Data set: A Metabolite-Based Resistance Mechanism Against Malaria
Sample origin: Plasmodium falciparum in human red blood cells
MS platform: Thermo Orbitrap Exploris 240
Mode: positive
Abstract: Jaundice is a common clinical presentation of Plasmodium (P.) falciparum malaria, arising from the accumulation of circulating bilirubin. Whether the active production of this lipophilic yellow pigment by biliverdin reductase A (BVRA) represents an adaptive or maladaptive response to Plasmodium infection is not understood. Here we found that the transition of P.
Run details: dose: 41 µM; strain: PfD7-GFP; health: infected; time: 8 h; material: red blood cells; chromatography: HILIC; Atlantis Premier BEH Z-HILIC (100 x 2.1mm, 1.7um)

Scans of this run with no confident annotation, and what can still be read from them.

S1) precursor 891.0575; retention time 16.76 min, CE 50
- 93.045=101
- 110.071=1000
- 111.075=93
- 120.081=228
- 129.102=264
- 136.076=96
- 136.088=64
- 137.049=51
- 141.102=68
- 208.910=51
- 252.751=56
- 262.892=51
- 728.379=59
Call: No annotation. The spectrum may be mixed.

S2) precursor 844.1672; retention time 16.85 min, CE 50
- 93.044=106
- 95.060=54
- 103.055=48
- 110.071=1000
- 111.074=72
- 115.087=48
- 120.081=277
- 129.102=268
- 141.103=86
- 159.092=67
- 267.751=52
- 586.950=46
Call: Unknown.

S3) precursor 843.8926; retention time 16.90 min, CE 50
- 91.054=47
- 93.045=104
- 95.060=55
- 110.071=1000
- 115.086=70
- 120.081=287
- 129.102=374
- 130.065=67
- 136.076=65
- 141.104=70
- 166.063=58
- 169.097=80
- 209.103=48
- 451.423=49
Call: No confident match or formula. The spectrum may be mixed.

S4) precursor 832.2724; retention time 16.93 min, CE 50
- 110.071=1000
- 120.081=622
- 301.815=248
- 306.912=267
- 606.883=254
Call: No confident match or formula. The spectrum may be mixed.

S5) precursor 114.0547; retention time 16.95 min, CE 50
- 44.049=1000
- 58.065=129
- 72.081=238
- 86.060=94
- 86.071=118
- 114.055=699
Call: Fragments: 86.060 C4H8NO+, 58.065 C3H8N+, 44.049 C2H6N+. Composition C5H8NO2+; not identified further. (p = 1.00) The spectrum may be mixed.
Possible structures (probability): N-acetylalanine, CC(=O)NC(C)C(=O)O as [M+H-H2O]+, p=27% | 1-methylpyrrole-2,4-diol, Cn1cc(O)cc1O as [M+H]+, p=4% | not listed, p=69%

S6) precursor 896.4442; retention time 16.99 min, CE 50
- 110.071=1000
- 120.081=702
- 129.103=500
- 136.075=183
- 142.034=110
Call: No annotation. The spectrum may be mixed.

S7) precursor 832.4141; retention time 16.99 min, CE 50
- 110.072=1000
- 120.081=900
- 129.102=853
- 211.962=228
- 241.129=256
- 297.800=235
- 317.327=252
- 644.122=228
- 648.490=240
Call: No confident match or formula. The spectrum may be mixed.

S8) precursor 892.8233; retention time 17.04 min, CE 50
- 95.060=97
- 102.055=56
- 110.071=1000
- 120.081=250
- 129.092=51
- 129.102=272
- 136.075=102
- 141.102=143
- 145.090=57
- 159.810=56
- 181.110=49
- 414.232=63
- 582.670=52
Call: Not annotated.

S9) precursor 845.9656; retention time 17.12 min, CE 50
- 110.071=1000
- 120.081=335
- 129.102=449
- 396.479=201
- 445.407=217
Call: Unknown. The spectrum may be mixed.

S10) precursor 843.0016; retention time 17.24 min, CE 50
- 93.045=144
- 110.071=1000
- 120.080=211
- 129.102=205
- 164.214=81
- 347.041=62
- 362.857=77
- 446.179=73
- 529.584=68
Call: No confident match or formula. The spectrum may be mixed.

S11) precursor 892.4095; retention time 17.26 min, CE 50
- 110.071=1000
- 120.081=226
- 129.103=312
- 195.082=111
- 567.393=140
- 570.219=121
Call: No confident match or formula.

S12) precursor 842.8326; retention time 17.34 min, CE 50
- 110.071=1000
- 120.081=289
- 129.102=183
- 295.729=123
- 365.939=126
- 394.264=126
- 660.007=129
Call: No confident match or formula. The spectrum may be mixed.

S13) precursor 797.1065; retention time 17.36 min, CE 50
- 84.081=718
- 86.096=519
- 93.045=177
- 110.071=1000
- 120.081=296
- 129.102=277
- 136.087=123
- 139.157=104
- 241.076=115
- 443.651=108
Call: Not annotated. The spectrum may be mixed.

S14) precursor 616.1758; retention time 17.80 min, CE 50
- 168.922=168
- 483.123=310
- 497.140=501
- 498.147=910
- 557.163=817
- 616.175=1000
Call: Ranked ion formulas (unconfirmed): C28H30N3O13+ (88% of fragment height).

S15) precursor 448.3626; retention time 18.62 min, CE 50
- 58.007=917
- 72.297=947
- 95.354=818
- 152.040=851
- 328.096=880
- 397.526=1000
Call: Ion formula probably C24H50NO6+. Some main peaks are unassigned, so the spectrum may be mixed.
